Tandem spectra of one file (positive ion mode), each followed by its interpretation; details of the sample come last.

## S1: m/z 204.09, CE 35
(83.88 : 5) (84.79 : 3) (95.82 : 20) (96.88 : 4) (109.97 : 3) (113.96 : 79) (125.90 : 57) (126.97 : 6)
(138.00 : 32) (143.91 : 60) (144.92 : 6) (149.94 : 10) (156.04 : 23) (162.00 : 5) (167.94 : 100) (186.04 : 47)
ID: Best ion formula, uncertain: C8H14NO5+. The call may need more than this one scan. Observed at 4118 s.

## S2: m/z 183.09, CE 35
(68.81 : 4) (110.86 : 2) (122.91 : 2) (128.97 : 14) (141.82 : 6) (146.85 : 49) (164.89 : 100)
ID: Best ion formula, uncertain: C6H15O6+. The call may need more than this one scan. Observed at 3832 s.

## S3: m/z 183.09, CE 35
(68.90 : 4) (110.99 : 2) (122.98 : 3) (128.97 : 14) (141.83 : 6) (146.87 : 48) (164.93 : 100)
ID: Best ion formula, uncertain: C6H15O6+. The call may need more than this one scan. Observed at 4149 s.

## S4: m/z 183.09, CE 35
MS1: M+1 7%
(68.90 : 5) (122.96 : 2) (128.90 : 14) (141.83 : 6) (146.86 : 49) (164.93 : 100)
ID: Best ion formula, uncertain: C6H15O6+. The call may need more than this one scan. Observed at 3974 s.

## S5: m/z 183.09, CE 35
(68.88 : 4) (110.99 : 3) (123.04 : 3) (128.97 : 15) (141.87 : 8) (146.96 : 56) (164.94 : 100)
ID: Best ion formula, uncertain: C6H15O6+. The call may need more than this one scan. Observed at 4438 s.

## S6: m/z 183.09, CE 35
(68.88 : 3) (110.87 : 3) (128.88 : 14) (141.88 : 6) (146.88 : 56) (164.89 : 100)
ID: Best ion formula, uncertain: C6H15O6+. The call may need more than this one scan. Observed at 4005 s.

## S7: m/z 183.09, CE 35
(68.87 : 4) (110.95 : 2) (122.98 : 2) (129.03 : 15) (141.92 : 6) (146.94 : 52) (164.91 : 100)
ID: Best ion formula, uncertain: C6H15O6+. The call may need more than this one scan. Observed at 4252 s.

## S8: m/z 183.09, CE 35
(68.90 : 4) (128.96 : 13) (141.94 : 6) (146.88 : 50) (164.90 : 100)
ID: Best ion formula, uncertain: C6H15O6+. The call may need more than this one scan. Observed at 4191 s.

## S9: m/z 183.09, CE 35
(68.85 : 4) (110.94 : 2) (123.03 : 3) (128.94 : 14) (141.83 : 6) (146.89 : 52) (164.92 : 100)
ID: Best ion formula, uncertain: C6H15O6+. The call may need more than this one scan. Observed at 3883 s.

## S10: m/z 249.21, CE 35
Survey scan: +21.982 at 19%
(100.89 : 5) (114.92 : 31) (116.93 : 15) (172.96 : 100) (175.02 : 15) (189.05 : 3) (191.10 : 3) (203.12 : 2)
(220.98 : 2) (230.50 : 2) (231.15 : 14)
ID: Best ion formula, uncertain: C13H29O4+. The call may need more than this one scan. Observed at 4268 s.

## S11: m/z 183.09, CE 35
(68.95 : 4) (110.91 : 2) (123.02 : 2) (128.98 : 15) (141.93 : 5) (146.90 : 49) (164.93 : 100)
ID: Best ion formula, uncertain: C6H15O6+. The call may need more than this one scan. Observed at 3795 s.

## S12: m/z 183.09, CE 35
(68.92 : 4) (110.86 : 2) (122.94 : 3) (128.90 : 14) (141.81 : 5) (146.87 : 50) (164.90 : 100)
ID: Best ion formula, uncertain: C6H15O6+. The call may need more than this one scan. Observed at 4071 s.

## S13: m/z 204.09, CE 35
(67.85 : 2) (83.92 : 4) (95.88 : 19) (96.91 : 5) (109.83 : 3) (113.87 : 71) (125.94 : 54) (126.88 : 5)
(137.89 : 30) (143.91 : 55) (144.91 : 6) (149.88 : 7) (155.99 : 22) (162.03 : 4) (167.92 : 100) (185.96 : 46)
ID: Best ion formula, uncertain: C8H14NO5+. The call may need more than this one scan. Observed at 4447 s.

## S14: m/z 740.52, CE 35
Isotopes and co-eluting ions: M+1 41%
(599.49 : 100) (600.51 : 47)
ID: Best ion formula, uncertain: C41H75NO8P+. The call may need more than this one scan. Observed at 4372 s.

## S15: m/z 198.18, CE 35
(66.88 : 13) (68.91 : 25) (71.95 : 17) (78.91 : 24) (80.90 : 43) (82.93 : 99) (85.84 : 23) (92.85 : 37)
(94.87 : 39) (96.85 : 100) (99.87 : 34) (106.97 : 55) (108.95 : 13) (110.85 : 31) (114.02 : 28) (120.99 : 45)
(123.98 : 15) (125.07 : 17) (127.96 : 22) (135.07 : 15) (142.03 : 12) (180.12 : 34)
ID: Best ion formula, uncertain: C12H24NO+. The call may need more than this one scan. Observed at 3853 s.

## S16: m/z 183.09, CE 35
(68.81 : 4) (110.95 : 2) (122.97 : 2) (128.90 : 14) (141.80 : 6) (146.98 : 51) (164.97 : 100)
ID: Best ion formula, uncertain: C6H15O6+. The call may need more than this one scan. Observed at 4124 s.

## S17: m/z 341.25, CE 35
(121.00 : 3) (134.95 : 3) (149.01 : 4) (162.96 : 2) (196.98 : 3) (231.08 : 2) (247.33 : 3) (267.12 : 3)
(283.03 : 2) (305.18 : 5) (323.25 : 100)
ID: Best ion formula, uncertain: C23H33O2+. The call may need more than this one scan. Observed at 3867 s.

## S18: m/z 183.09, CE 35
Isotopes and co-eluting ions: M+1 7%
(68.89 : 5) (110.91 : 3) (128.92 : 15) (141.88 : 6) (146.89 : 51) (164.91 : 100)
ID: Best ion formula, uncertain: C6H15O6+. The call may need more than this one scan. Observed at 3921 s.

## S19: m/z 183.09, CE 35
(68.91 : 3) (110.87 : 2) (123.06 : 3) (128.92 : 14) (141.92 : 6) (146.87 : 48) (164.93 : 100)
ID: Best ion formula, uncertain: C6H15O6+. The call may need more than this one scan. Observed at 4281 s.

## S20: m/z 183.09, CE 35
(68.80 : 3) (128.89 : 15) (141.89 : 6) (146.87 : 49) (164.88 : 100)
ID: Best ion formula, uncertain: C6H15O6+. The call may need more than this one scan. Observed at 3769 s.

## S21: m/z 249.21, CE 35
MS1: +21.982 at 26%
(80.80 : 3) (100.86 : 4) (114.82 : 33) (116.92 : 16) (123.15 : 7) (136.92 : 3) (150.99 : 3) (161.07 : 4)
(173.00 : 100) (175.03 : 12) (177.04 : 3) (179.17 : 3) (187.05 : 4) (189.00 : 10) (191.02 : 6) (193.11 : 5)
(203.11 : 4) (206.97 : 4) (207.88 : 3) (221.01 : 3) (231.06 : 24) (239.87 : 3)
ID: Best ion formula, uncertain: C13H29O4+. The call may need more than this one scan. Observed at 4442 s.

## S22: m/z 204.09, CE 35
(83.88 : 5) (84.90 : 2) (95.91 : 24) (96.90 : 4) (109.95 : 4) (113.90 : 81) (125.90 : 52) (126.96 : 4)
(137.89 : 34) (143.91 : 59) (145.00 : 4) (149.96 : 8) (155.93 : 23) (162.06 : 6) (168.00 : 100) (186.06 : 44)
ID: Best ion formula, uncertain: C8H14NO5+. The call may need more than this one scan. Observed at 4256 s.

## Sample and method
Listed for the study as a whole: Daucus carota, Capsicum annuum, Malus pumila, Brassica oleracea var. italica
MS platform: LTQ-FT (Thermo Fisher Scientific)
Sample: isolate: KDRI2022_SE62_KP001; tissue: fruit; organism: Malus pumila
Project: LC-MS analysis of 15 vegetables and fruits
